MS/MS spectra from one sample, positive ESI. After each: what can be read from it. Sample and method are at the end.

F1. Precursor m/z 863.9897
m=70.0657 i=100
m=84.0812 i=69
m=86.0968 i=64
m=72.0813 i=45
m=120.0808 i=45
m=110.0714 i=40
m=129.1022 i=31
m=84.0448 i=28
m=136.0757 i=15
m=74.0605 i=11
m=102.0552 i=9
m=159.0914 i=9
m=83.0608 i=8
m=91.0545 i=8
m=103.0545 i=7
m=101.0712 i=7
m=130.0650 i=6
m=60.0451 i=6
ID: By mass alone: 159.0914 C10H11N2+, 130.0650 C9H8N+, 120.0808 C8H10N+, 110.0714 C5H8N3+, 103.0545 C8H7+, 102.0552 C4H8NO2+, 101.0712 C4H9N2O+, 91.0545 C7H7+, 86.0968 C5H12N+, 84.0812 C5H10N+, 84.0448 C4H6NO+, 83.0608 C4H7N2+, 74.0605 C3H8NO+, 72.0813 C4H10N+, 70.0657 C4H8N+, 60.0451 C2H6NO+. Elutes at 2.5 min.

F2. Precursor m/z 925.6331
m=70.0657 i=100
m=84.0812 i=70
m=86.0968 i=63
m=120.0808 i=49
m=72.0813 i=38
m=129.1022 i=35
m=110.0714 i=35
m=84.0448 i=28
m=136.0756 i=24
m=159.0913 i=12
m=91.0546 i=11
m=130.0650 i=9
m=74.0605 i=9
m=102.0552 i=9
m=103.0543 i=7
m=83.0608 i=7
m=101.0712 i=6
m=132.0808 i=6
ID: By mass alone: 159.0913 C10H11N2+, 132.0808 C9H10N+, 130.0650 C9H8N+, 120.0808 C8H10N+, 110.0714 C5H8N3+, 103.0543 C8H7+, 102.0552 C4H8NO2+, 101.0712 C4H9N2O+, 91.0546 C7H7+, 86.0968 C5H12N+, 84.0812 C5H10N+, 84.0448 C4H6NO+, 83.0608 C4H7N2+, 74.0605 C3H8NO+, 72.0813 C4H10N+, 70.0657 C4H8N+. Elutes at 2.5 min.

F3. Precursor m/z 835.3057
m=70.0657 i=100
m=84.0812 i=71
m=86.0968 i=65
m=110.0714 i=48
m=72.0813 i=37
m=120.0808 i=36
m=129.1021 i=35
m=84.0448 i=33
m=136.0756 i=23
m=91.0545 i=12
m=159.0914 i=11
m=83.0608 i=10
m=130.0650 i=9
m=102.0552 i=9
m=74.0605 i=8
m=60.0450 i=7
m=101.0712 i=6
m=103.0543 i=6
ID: By mass alone: 159.0914 C10H11N2+, 130.0650 C9H8N+, 120.0808 C8H10N+, 110.0714 C5H8N3+, 103.0543 C8H7+, 102.0552 C4H8NO2+, 101.0712 C4H9N2O+, 91.0545 C7H7+, 86.0968 C5H12N+, 84.0812 C5H10N+, 84.0448 C4H6NO+, 83.0608 C4H7N2+, 74.0605 C3H8NO+, 72.0813 C4H10N+, 70.0657 C4H8N+, 60.0450 C2H6NO+. Elutes at 2.5 min.

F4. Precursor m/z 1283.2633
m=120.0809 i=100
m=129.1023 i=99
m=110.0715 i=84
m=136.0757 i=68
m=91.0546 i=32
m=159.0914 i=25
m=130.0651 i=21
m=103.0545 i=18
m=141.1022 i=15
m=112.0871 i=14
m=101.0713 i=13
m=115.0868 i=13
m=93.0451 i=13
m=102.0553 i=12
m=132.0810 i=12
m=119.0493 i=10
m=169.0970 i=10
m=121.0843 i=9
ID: By mass alone: 159.0914 C10H11N2+, 132.0810 C9H10N+, 130.0651 C9H8N+, 120.0809 C8H10N+, 115.0868 C5H11N2O+, 112.0871 C5H10N3+, 110.0715 C5H8N3+, 103.0545 C8H7+, 102.0553 C4H8NO2+, 101.0713 C4H9N2O+, 93.0451 C5H5N2+, 91.0546 C7H7+. Elutes at 2.5 min.

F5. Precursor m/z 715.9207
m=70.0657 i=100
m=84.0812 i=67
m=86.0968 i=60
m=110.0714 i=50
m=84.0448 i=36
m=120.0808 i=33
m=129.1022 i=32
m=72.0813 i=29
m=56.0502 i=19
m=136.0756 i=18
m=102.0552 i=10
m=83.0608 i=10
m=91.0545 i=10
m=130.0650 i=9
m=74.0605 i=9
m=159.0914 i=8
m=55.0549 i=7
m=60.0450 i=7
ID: By mass alone: 159.0914 C10H11N2+, 130.0650 C9H8N+, 120.0808 C8H10N+, 110.0714 C5H8N3+, 102.0552 C4H8NO2+, 91.0545 C7H7+, 86.0968 C5H12N+, 84.0812 C5H10N+, 84.0448 C4H6NO+, 83.0608 C4H7N2+, 74.0605 C3H8NO+, 72.0813 C4H10N+, 70.0657 C4H8N+, 60.0450 C2H6NO+, 56.0502 C3H6N+, 55.0549 C4H7+. Elutes at 2.5 min.

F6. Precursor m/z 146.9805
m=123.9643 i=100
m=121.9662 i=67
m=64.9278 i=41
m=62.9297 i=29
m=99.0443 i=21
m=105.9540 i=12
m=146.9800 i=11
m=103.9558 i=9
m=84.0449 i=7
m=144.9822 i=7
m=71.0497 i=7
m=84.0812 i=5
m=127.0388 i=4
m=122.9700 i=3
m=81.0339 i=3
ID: Likely inorganic or metal-containing ion. Elutes at 2.5 min.

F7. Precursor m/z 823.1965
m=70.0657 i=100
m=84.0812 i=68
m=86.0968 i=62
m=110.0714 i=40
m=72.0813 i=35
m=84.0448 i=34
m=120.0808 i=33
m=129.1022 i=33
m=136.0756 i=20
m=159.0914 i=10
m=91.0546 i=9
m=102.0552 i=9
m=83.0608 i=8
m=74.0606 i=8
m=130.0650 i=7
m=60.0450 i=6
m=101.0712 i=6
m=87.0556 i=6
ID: By mass alone: 159.0914 C10H11N2+, 130.0650 C9H8N+, 120.0808 C8H10N+, 110.0714 C5H8N3+, 102.0552 C4H8NO2+, 101.0712 C4H9N2O+, 91.0546 C7H7+, 87.0556 C3H7N2O+, 86.0968 C5H12N+, 84.0812 C5H10N+, 84.0448 C4H6NO+, 83.0608 C4H7N2+, 74.0606 C3H8NO+, 72.0813 C4H10N+, 70.0657 C4H8N+, 60.0450 C2H6NO+. Elutes at 2.5 min.

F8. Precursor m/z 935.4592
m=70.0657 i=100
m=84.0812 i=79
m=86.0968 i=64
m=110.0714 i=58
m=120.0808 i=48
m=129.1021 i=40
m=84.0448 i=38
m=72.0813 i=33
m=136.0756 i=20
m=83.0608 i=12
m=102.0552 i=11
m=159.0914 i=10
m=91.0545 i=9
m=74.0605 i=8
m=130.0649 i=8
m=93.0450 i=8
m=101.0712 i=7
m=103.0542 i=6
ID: By mass alone: 159.0914 C10H11N2+, 130.0649 C9H8N+, 120.0808 C8H10N+, 110.0714 C5H8N3+, 103.0542 C8H7+, 102.0552 C4H8NO2+, 101.0712 C4H9N2O+, 93.0450 C5H5N2+, 91.0545 C7H7+, 86.0968 C5H12N+, 84.0812 C5H10N+, 84.0448 C4H6NO+, 83.0608 C4H7N2+, 74.0605 C3H8NO+, 72.0813 C4H10N+, 70.0657 C4H8N+. Elutes at 2.5 min.

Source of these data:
Species: Mus musculus
Mass spectrometer: Q Exactive Plus
Run details: treatment: infected, benznidazole; method: C8 column, positive mode, Q Exactive Plus; time: 17 days after infection; strain: C3H/HeJ; health: acute Chagas disease; material: liver
Study: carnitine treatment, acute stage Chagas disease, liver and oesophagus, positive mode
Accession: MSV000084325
